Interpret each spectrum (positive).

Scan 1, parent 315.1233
[77.0396,6] <C6H5+>
[105.0332,31] <C7H5O+>
[149.0602,100] <C9H9O2+ loss of C9H10O3>
[150.0652,14]
Ion formula probably C18H19O5+. Another ion of the same compound would help confirm this. Elutes at 129 s.

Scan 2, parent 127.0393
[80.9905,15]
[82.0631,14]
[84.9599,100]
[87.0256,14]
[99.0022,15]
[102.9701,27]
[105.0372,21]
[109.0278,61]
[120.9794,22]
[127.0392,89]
Likely inorganic or metal-containing ion. Elutes at 135 s.

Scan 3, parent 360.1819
[80.0562,8]
[105.0329,58] <C7H5O+>
[106.0394,8]
[109.0635,8]
[123.9782,9]
[125.1003,11]
[163.0756,100] <C10H11O2+ loss of C10H15NO3>
[233.0715,7]
[262.0032,12]
[314.2134,7]
Ion formula probably C20H26NO5+. Elutes at 115 s.

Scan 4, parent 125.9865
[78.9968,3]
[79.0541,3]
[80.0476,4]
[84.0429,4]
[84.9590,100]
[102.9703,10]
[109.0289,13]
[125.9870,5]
Reads as calcium adduct ion (CaC3H4NO2+). Elutes at 141 s.

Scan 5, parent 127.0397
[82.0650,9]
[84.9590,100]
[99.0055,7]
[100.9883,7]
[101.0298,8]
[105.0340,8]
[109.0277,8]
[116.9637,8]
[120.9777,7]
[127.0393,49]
Ion formula probably C6H7O3+. Some main peaks are unassigned, so the spectrum may be mixed. Elutes at 123 s.

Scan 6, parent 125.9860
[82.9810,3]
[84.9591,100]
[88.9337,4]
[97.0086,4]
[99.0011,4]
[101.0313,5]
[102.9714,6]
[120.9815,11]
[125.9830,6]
Reads as calcium adduct ion (CaC3H4NO2+). Elutes at 114 s.

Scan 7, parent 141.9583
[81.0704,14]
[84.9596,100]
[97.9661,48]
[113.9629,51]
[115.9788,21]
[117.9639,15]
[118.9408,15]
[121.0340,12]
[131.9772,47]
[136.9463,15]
Likely inorganic or metal-containing ion. Elutes at 138 s.

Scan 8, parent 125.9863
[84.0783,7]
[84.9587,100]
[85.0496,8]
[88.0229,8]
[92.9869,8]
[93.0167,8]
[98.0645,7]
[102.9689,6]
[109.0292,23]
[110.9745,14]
Likely inorganic or metal-containing ion. Elutes at 127 s.

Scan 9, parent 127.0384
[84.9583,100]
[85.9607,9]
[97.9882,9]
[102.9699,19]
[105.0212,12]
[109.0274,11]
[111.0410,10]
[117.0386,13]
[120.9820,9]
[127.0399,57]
Likely inorganic or metal-containing ion. Elutes at 113 s.

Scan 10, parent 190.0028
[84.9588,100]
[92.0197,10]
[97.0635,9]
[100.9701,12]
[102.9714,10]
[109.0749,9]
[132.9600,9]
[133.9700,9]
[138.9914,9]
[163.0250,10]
Likely inorganic or metal-containing ion. This scan alone may not settle the call. Elutes at 135 s.

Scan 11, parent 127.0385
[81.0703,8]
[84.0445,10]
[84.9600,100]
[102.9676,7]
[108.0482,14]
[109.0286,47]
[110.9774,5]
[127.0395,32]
Likely inorganic or metal-containing ion. Elutes at 139 s.

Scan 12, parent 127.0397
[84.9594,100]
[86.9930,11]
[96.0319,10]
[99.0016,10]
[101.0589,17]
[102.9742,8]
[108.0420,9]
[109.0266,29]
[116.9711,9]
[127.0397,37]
The ion is C6H7O3+. Some main peaks are unassigned, so the spectrum may be mixed. Elutes at 126 s.

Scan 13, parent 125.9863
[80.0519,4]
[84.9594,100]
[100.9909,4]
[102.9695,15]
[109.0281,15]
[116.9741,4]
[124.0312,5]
Reads as calcium adduct ion (CaC3H4NO2+). Elutes at 137 s.

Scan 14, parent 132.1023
[75.0260,8]
[84.9566,8]
[85.0667,7]
[86.0585,6]
[86.0959,100] <C5H12N+ loss of CH2O2>
[87.0984,11]
[102.9711,6]
[113.0521,6]
[129.0306,7]
[132.1025,34] <C6H14NO2+ (precursor)>
Ion C6H14NO2+, likely [M+H]+ of C6H13NO2; structure open. Likely class: Carboxylic acids and derivatives. This scan alone may not settle the call. Elutes at 142 s.
Possible structures for C6H13NO2 [M+H]+ (probability): 2-(propylamino)propanoic acid, CCCNC(C)C(=O)O, p=9% | Leucine, CC(C)CC(N)C(=O)O, p=8% | none of these, p=83%

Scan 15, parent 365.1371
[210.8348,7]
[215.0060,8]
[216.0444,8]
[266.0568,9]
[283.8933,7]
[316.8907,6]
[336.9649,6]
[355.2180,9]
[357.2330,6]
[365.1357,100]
Ion formula probably C20H22NaO5+. This scan alone may not settle the call. Elutes at 134 s.

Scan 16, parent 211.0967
[84.9615,20]
[86.0988,7]
[87.0448,10] <C4H7O2+ loss of C7H8O2>
[98.0612,8]
[105.0328,35] <C7H5O+ benzoyl>
[105.9415,9]
[106.0365,9]
[149.0595,100] <C9H9O2+ (*CCOC(=O)c1ccccc1)>
[154.0786,8]
[189.1227,7]
[M+H]+ of C11H14O4, probably 2-(2-Hydroxyethoxy)ethyl benzoate, O=C(OCCOCCO)c1ccccc1. Elutes at 141 s.
Possible structures for C11H14O4 [M+H]+ (probability): 2-(2-Hydroxyethoxy)ethyl benzoate, O=C(OCCOCCO)c1ccccc1, p=72% | none of these, p=28%

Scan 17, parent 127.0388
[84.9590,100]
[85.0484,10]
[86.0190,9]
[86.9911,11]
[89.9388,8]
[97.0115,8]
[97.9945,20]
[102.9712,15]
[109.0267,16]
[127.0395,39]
Ion formula probably C6H7O3+. Some main peaks are unassigned, so the spectrum may be mixed. Elutes at 133 s.

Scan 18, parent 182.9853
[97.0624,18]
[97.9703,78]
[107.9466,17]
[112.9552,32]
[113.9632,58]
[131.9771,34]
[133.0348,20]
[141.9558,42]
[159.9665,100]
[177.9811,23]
Likely inorganic or metal-containing ion. This scan alone may not settle the call. Elutes at 140 s.

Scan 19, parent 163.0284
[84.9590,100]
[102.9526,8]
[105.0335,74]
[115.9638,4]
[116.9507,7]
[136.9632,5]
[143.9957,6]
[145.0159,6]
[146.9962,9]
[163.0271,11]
Likely inorganic or metal-containing ion. Elutes at 136 s.

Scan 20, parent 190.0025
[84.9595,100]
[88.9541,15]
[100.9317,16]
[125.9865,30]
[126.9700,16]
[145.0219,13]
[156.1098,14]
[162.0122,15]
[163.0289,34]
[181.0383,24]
Likely inorganic or metal-containing ion. This scan alone may not settle the call. Elutes at 131 s.

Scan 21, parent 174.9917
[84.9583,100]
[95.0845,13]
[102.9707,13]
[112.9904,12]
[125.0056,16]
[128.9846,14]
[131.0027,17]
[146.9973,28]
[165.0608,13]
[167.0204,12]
Losses from the precursor: CO to 146.9973, CO2 to 131.0027. Elutes at 132 s.

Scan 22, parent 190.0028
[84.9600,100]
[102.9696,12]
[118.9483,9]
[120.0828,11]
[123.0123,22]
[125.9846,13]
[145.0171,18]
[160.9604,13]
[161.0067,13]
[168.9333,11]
Likely inorganic or metal-containing ion. This scan alone may not settle the call. Elutes at 127 s.

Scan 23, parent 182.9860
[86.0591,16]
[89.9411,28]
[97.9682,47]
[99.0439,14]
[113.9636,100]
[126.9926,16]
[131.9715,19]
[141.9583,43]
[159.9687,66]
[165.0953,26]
Likely inorganic or metal-containing ion. This scan alone may not settle the call. Elutes at 139 s.

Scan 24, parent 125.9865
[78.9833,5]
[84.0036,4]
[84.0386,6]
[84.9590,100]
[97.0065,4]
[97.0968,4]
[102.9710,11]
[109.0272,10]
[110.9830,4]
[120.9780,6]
Reads as calcium adduct ion (CaC3H4NO2+). This scan alone may not settle the call. Elutes at 125 s.

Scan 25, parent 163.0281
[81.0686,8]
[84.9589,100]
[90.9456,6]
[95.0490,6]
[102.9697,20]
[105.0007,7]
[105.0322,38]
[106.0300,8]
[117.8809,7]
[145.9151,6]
Likely inorganic or metal-containing ion. Elutes at 137 s.

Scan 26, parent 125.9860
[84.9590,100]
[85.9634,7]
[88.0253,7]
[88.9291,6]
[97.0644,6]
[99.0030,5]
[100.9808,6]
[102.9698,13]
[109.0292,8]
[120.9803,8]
Reads as calcium adduct ion (CaC3H4NO2+). Elutes at 121 s.

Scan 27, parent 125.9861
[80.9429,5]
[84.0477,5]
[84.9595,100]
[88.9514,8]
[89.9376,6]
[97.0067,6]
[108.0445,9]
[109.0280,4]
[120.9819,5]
Reads as calcium adduct ion (CaC3H4NO2+). Elutes at 116 s.

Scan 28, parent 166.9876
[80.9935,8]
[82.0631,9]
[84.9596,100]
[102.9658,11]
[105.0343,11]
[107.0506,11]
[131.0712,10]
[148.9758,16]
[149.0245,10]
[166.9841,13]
Likely inorganic or metal-containing ion. Elutes at 113 s.

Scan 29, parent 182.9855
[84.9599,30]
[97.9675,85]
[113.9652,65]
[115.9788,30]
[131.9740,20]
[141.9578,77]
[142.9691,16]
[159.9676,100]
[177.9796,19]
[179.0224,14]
Likely inorganic or metal-containing ion. Elutes at 142 s.

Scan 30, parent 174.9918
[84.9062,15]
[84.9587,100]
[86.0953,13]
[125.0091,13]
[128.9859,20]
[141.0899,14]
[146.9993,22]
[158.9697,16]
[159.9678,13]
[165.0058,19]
Losses from the precursor: CH2O2 to 128.9859. Elutes at 136 s.

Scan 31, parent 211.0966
[80.9924,8]
[84.9584,7]
[86.0977,8]
[91.0534,8] <C7H7+ loss of C4H8O4>
[105.0327,41] <C7H5O+ loss of C4H10O3>
[146.0188,8]
[149.0602,100] <C9H9O2+ loss of C2H6O2>
[150.0684,7]
[155.1502,8]
[211.0957,10] <C11H15O4+ (precursor)>
Ion C11H15O4+, likely [M+H]+ of C11H14O4; structure open. Elutes at 142 s.
Possible structures for C11H14O4 [M+H]+ (probability): 2-(2-Hydroxyethoxy)ethyl benzoate, O=C(OCCOCCO)c1ccccc1, p=38% | none of these, p=62%

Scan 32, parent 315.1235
[105.0331,28] <C7H5O+>
[149.0595,100] <C9H9O2+ loss of C9H10O3>
[150.0635,13]
[M+H]+ of C18H18O5; best candidate, uncertain: Diethylene glycol dibenzoate, O=C(OCCOCCOC(=O)c1ccccc1)c1ccccc1. Another ion of the same compound would help confirm this. Elutes at 130 s.

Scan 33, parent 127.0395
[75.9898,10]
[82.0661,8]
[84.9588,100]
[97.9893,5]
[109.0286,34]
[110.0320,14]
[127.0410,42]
Ion formula probably C6H7O3+. Some main peaks are unassigned, so the spectrum may be mixed. Elutes at 126 s.

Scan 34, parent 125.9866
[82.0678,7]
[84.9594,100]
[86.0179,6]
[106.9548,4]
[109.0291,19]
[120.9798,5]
Likely inorganic or metal-containing ion. Elutes at 135 s.

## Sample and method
Acquired on: maXis
Run type: blank
Study: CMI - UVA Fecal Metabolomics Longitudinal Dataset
Keywords: CMI, GNPS, Fecal, Metabolomics
MassIVE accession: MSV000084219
